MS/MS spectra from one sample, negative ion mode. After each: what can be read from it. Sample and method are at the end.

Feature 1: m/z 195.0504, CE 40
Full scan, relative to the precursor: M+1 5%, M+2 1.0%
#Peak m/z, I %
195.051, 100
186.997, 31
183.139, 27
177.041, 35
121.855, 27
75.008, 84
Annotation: Ion C6H11O7-, likely [M-H]- of C6H12O7; structure open. RT = 10.6 min

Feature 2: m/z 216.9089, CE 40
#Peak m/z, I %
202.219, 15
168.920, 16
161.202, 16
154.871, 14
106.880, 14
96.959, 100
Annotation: Reads as inorganic or metal-containing ion. RT = 14.5 min

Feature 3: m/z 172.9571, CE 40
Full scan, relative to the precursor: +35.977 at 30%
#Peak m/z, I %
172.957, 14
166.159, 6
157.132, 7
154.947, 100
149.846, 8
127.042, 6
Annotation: Reads as inorganic or metal-containing ion. RT = 12.0 min

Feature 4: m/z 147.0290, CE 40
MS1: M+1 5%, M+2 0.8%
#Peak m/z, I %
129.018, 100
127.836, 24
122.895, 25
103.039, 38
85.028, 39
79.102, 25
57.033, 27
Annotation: Best ion formula, uncertain: C5H7O5-. This scan alone may not settle the call. RT = 12.0 min

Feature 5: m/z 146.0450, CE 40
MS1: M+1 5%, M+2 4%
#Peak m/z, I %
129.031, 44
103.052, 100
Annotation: Composition C5H8NO4-; not identified further. This scan alone may not settle the call. Some main peaks are unassigned, so the spectrum may be mixed. RT = 11.4 min

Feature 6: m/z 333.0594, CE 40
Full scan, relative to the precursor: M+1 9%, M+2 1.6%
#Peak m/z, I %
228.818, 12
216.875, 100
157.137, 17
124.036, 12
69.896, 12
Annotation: Reads as inorganic or metal-containing ion. RT = 12.6 min

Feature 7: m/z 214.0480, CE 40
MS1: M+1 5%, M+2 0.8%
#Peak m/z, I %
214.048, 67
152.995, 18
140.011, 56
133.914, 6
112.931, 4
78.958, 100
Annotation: Best ion formula, uncertain: C5H13NO6P-. This scan alone may not settle the call. RT = 11.7 min

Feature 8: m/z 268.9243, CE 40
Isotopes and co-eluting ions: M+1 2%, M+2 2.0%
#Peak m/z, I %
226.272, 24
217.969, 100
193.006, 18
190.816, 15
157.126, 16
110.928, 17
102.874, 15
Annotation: Reads as inorganic or metal-containing ion. RT = 24.2 min

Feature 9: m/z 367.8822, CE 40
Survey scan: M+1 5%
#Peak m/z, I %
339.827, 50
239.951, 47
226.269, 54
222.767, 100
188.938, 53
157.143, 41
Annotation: Reads as inorganic or metal-containing ion. RT = 24.3 min

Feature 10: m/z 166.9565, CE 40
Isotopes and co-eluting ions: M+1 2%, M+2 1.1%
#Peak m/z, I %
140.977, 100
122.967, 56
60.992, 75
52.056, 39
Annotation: Reads as inorganic or metal-containing ion. This scan alone may not settle the call. RT = 24.2 min

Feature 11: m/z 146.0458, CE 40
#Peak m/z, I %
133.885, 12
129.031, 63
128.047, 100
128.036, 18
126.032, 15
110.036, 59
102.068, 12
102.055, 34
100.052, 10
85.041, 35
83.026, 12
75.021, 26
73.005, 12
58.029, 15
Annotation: Composition C5H8NO4-; not identified further. This scan alone may not settle the call. Some main peaks are unassigned, so the spectrum may be mixed. The spectrum may be mixed. RT = 11.3 min

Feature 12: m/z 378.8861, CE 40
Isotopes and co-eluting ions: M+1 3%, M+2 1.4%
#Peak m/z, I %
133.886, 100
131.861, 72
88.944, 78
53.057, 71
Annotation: Reads as inorganic or metal-containing ion. RT = 24.3 min

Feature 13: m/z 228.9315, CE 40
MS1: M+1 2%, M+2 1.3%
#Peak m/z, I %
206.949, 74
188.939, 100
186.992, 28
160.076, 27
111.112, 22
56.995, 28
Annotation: Reads as inorganic or metal-containing ion. RT = 24.2 min

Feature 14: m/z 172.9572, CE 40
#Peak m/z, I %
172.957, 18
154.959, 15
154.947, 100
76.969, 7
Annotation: Reads as inorganic or metal-containing ion. RT = 21.6 min

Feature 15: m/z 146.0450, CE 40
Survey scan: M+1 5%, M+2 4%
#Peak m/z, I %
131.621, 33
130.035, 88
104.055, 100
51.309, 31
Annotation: Composition C5H8NO4-; not identified further. This scan alone may not settle the call. Some main peaks are unassigned, so the spectrum may be mixed. RT = 11.4 min

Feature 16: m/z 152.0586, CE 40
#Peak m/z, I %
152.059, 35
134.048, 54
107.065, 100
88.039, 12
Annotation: Precursor loses H2O to 134.048. RT = 11.4 min

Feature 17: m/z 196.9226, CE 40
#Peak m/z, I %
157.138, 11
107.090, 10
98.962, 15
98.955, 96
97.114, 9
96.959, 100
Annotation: Reads as inorganic or metal-containing ion. RT = 14.5 min

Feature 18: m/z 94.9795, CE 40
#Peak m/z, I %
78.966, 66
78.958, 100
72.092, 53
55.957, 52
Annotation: Reads as inorganic or metal-containing ion. RT = 11.3 min

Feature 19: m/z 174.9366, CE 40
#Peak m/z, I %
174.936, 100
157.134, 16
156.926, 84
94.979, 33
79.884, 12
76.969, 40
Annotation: Reads as inorganic or metal-containing ion. RT = 14.3 min

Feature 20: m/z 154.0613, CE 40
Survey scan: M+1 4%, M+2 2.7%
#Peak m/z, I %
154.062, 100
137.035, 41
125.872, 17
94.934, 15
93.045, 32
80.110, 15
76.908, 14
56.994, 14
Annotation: Composition C6H8N3O2-; not identified further. This scan alone may not settle the call. RT = 10.9 min

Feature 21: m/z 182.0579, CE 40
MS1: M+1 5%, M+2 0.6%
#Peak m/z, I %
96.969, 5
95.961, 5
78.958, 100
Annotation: Reads as inorganic or metal-containing ion. RT = 11.5 min

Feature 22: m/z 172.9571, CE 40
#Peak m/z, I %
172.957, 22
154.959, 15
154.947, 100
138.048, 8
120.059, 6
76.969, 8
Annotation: Reads as inorganic or metal-containing ion. RT = 22.9 min

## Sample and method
Acquired on: Thermo Q Exactive Orbitrap
Sample: run type: medium control; material: DMEM with 10% fetal bovine serum; chromatography: HILIC; SeQuant ZIC-pHILIC 5um polymer, 150x2.1mm; group: DON
Data set: Identifying a tryptophan derivative in hydrogen peroxide-treated cell culture medium
Repository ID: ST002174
